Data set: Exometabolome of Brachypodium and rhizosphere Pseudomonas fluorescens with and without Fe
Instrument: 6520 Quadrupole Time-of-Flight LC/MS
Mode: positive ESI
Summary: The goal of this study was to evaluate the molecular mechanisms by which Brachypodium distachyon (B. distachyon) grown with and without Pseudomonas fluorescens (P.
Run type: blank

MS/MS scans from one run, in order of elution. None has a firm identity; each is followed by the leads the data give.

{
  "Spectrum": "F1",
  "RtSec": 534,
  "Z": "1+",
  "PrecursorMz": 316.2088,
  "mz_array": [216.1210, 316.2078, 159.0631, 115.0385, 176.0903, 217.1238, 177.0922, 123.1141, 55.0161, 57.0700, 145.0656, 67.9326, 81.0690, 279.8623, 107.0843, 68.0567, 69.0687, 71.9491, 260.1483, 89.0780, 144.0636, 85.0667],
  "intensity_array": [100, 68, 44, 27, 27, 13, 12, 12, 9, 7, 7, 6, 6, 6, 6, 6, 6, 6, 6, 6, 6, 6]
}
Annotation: Tentatively COC(=O)CCC(=O)OCCN1C(C)(C)CC(O)CC1(C)C (C16H29NO5, [M+H]+). Confidence 0.59.
Chance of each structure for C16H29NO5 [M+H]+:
  0.59 COC(=O)CCC(=O)OCCN1C(C)(C)CC(O)CC1(C)C
  0.06 C=C(CC(=O)OC)OOCCN1C(C)(C)CC(O)CC1(C)C
  0.03 COC(=O)CCC(=O)OCCN1C(C)(C)CCC(O)C1(C)C
  0.32 something else
Annotated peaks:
  57.0700 C4H9+
  69.0687 C5H9+
  81.0690 C6H9+
  107.0843 C8H11+
  115.0385 C5H7O3+
  144.0636 C6H10NO3+
  159.0631 C7H11O4+
  176.0903 C7H14NO4+
  216.1210 C10H18NO4+
  260.1483 C12H22NO5+ (C4H8 lost)
  316.2078 C16H30NO5+ (precursor)

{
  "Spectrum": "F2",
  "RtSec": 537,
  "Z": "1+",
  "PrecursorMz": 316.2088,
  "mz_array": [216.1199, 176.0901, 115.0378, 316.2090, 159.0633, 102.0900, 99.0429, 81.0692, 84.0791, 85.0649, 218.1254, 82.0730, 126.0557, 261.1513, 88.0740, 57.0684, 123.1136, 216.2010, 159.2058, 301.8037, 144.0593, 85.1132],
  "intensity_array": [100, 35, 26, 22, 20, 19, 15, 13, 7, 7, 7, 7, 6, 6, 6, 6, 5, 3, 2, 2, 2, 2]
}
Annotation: Tentatively COC(=O)CCC(=O)OCCN1C(C)(C)CC(O)CC1(C)C (C16H29NO5, [M+H]+). Confidence 0.63.
Chance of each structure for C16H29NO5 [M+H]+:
  0.63 COC(=O)CCC(=O)OCCN1C(C)(C)CC(O)CC1(C)C
  0.06 C=C(CC(=O)OC)OOCCN1C(C)(C)CC(O)CC1(C)C
  0.03 COC(=O)CCC(=O)OCCN1C(C)(C)CCC(O)C1(C)C
  0.28 something else
Annotated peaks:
  57.0684 C4H9+
  81.0692 C6H9+
  84.0791 C5H10N+
  85.0649 C5H9O+
  88.0740 C4H10NO+
  99.0429 C5H7O2+
  102.0900 C5H12NO+
  115.0378 C5H7O3+
  159.0633 C7H11O4+
  176.0901 C7H14NO4+
  216.1199 C10H18NO4+
  316.2090 C16H30NO5+ (precursor)

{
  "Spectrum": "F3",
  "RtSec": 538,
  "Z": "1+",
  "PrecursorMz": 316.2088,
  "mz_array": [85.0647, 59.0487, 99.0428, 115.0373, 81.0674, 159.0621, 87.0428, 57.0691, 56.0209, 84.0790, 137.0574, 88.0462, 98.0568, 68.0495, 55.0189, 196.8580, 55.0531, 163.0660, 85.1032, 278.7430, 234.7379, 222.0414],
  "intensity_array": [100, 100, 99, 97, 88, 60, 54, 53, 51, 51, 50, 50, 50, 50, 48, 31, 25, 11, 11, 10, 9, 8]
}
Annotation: Tentatively COC(=O)CCC(=O)OCCN1C(C)(C)CC(O)CC1(C)C (C16H29NO5, [M+H]+). Confidence 0.69.
Chance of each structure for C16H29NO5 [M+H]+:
  0.69 COC(=O)CCC(=O)OCCN1C(C)(C)CC(O)CC1(C)C
  0.31 something else
Annotated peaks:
  55.0531 C4H7+
  57.0691 C4H9+
  59.0487 C3H7O+
  68.0495 C4H6N+
  84.0790 C5H10N+
  85.0647 C5H9O+
  87.0428 C4H7O2+
  99.0428 C5H7O2+
  115.0373 C5H7O3+

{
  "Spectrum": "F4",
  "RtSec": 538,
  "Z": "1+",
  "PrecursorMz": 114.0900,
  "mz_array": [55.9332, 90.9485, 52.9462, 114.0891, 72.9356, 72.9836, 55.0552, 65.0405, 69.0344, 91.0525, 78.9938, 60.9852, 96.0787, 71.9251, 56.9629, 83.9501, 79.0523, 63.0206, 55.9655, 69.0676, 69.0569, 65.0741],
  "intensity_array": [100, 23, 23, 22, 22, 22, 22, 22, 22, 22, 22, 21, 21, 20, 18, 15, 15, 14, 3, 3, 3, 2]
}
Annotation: Ion formula probably C6H12NO+. Much of the strong signal is not assigned to this ion.

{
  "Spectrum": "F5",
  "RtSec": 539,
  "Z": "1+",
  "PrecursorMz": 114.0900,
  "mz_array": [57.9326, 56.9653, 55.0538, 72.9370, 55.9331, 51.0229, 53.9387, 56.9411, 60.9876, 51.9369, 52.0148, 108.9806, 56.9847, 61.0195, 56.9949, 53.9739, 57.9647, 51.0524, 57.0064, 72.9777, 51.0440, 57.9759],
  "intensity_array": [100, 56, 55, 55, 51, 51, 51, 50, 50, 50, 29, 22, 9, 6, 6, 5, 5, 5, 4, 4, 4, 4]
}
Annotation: Composition C6H12NO+; not identified further. A better scan would help confirm this. Much of the strong signal is not assigned to this ion.

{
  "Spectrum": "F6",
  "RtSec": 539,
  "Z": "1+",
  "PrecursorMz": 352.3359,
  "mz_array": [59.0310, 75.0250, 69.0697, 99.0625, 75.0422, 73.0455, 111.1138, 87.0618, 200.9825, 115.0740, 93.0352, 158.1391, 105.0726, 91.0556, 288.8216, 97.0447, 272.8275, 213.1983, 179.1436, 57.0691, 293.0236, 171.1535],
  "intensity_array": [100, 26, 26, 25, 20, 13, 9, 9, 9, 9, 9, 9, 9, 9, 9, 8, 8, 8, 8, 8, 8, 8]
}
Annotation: Small ions: 69.0697 C5H9+, 57.0691 C4H9+.

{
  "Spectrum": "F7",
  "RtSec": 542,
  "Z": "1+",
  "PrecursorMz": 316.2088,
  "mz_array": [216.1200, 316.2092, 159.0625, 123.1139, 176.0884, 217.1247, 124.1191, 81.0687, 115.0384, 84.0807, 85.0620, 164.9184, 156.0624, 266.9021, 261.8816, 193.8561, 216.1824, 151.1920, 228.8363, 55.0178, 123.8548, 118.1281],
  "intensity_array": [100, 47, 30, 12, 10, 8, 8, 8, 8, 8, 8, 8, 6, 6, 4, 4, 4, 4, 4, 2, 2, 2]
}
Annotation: C16H30NO5+; most likely C16H29NO5 as [M+H]+. No structure assigned. A better scan would help confirm this. Confidence 0.90.
Chance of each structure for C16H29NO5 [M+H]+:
  0.44 COC(=O)CCC(=O)OCCN1C(C)(C)CC(O)CC1(C)C
  0.14 C=C(CC(=O)OC)OOCCN1C(C)(C)CC(O)CC1(C)C
  0.05 COC(=O)CCC(=O)OCCN1C(C)(C)CCC(O)C1(C)C
  0.37 something else
Annotated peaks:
  81.0687 C6H9+
  84.0807 C5H10N+
  115.0384 C5H7O3+
  216.1200 C10H18NO4+
  316.2092 C16H30NO5+ (precursor)

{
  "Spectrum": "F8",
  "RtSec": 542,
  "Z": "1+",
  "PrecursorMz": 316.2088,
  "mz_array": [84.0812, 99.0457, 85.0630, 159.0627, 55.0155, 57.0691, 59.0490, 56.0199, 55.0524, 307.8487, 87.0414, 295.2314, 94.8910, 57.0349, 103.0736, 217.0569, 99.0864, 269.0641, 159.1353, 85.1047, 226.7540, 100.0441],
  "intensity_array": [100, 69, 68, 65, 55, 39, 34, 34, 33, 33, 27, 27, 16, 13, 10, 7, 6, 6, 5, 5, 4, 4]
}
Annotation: Ion formula probably C16H30NO5+. A better scan would help confirm this. Much of the strong signal is not assigned to this ion.

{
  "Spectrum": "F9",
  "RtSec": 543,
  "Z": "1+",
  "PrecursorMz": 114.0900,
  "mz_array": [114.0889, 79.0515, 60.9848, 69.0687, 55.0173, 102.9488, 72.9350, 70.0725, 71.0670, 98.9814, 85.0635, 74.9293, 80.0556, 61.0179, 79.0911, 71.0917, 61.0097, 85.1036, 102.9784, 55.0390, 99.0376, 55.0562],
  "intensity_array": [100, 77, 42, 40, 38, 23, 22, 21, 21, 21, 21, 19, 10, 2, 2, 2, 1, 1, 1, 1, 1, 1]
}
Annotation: Ion formula probably C6H12NO+.

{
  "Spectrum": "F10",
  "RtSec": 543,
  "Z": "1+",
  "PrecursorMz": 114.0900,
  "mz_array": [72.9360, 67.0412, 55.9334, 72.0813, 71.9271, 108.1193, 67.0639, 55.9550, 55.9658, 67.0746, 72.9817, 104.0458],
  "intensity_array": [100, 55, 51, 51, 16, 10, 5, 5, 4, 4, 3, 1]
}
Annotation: Composition C6H12NO+; not identified further. A better scan would help confirm this. Much of the strong signal is not assigned to this ion.

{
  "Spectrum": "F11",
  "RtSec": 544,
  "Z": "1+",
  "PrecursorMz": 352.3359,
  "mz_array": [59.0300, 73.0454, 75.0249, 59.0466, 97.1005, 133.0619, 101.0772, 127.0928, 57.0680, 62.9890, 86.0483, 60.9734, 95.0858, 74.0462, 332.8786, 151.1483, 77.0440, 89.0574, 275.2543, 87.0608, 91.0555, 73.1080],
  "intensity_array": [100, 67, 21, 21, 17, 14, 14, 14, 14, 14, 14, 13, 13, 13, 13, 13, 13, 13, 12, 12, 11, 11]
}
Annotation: Small ions: 97.1005 C7H13+, 95.0858 C7H11+.

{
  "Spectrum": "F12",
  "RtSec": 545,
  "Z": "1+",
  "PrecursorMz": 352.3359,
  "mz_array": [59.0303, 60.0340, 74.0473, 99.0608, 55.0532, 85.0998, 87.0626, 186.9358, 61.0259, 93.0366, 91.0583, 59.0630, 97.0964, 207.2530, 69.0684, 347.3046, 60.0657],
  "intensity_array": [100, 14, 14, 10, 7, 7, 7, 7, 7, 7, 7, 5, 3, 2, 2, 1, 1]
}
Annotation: Small ions: 85.0998 C6H13+, 55.0532 C4H7+.

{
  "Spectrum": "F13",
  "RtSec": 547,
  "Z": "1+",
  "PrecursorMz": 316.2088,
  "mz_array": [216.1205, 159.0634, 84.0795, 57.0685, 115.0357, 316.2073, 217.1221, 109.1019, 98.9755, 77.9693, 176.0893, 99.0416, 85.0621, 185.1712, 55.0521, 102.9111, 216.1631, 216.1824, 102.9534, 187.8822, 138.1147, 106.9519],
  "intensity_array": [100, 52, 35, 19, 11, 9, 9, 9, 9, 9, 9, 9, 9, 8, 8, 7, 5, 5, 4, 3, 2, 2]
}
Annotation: C16H30NO5+; most likely C16H29NO5 as [M+H]+. No structure assigned. A better scan would help confirm this. Confidence 0.91.
Chance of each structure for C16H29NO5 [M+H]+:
  0.44 COC(=O)CCC(=O)OCCN1C(C)(C)CC(O)CC1(C)C
  0.14 C=C(CC(=O)OC)OOCCN1C(C)(C)CC(O)CC1(C)C
  0.05 COC(=O)CCC(=O)OCCN1C(C)(C)CCC(O)C1(C)C
  0.37 something else
Annotated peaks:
  57.0685 C4H9+
  84.0795 C5H10N+
  159.0634 C7H11O4+
  176.0893 C7H14NO4+
  216.1205 C10H18NO4+
  316.2073 C16H30NO5+ (precursor)

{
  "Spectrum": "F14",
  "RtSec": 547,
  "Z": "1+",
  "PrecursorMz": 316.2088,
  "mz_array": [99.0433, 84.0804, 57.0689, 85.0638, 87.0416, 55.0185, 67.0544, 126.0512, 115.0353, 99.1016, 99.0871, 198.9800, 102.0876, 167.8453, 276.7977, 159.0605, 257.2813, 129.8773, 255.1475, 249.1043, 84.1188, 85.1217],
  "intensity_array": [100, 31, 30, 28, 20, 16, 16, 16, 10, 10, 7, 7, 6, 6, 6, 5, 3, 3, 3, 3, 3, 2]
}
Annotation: C16H30NO5+; most likely C16H29NO5 as [M+H]+. No structure assigned. A better scan would help confirm this. Confidence 0.81.
Chance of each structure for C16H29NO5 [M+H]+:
  0.41 COC(=O)CCC(=O)OCCN1C(C)(C)CC(O)CC1(C)C
  0.04 C=C(CC(=O)OC)OOCCN1C(C)(C)CC(O)CC1(C)C
  0.55 something else
Annotated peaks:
  57.0689 C4H9+
  67.0544 C5H7+
  84.0804 C5H10N+
  85.0638 C5H9O+
  99.0433 C5H7O2+

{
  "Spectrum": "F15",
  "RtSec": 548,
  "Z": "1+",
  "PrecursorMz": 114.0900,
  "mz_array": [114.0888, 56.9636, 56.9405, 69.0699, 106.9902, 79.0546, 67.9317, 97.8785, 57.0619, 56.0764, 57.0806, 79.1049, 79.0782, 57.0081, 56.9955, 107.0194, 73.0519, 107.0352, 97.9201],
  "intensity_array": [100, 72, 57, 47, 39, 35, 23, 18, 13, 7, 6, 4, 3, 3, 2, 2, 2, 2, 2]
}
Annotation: Mass differences fit CH3NO to 69.0699. Small ions: 69.0699 C5H9+.

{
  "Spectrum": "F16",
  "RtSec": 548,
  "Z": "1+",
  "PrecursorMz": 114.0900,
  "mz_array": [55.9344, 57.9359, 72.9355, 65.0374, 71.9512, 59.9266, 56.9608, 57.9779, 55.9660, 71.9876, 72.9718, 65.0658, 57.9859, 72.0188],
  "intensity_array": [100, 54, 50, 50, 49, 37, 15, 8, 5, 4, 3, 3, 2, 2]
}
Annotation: Reads as inorganic or metal-containing ion. Confidence 0.80.

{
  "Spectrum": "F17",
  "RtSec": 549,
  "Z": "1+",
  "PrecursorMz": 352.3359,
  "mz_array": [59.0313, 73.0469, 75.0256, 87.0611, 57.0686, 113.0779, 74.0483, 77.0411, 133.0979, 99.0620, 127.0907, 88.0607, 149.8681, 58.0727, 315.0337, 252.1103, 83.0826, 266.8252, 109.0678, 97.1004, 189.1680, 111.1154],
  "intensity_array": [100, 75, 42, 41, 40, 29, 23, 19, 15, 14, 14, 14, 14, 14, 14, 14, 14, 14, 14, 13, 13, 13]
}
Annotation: Small ions: 111.1154 C8H15+, 97.1004 C7H13+, 57.0686 C4H9+.

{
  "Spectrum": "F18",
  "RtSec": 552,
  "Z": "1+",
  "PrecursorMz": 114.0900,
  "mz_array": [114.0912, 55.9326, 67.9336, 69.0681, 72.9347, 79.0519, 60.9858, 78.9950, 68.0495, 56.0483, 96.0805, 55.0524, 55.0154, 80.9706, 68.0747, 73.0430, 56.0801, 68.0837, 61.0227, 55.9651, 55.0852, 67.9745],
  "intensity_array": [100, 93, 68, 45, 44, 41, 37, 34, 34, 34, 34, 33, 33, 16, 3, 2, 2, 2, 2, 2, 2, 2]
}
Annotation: Composition C6H12NO+; not identified further. A better scan would help confirm this. Much of the strong signal is not assigned to this ion.

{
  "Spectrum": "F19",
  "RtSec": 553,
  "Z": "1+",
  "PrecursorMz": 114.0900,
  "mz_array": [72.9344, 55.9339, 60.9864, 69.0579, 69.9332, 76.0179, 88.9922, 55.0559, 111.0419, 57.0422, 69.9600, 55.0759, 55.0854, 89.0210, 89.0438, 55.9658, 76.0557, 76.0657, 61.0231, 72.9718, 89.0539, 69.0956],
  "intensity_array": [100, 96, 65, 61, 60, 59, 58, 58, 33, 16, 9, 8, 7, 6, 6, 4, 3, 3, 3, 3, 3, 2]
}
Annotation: Composition C6H12NO+; not identified further. A better scan would help confirm this. Much of the strong signal is not assigned to this ion.

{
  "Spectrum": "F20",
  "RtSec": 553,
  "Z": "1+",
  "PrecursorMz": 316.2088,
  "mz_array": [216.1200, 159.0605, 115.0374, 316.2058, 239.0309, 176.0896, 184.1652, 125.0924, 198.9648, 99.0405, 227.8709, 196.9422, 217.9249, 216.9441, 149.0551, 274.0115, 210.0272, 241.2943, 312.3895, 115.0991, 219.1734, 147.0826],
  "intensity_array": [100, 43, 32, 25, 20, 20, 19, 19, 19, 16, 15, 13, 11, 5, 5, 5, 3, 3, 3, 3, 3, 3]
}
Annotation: C16H30NO5+; most likely C16H29NO5 as [M+H]+. No structure assigned.

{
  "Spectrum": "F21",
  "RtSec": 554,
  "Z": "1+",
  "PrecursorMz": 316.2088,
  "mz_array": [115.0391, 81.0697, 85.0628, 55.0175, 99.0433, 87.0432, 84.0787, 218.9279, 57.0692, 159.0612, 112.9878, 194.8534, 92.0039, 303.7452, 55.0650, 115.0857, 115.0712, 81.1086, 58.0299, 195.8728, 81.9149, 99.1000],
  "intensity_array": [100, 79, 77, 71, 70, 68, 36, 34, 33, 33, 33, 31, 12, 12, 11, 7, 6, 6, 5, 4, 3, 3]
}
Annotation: Composition C16H30NO5+; not identified further.

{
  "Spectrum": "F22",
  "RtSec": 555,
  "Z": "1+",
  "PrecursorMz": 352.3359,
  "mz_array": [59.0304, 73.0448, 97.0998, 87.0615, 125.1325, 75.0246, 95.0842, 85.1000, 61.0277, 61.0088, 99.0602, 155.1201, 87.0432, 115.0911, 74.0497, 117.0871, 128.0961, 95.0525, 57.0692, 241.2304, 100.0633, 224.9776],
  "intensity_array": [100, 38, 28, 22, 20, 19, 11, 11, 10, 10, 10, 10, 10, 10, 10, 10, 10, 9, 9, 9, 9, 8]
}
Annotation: Small ions: 97.0998 C7H13+, 95.0842 C7H11+, 87.0432 C4H7O2+, 85.1000 C6H13+, 61.0277 C2H5O2+, 57.0692 C4H9+.
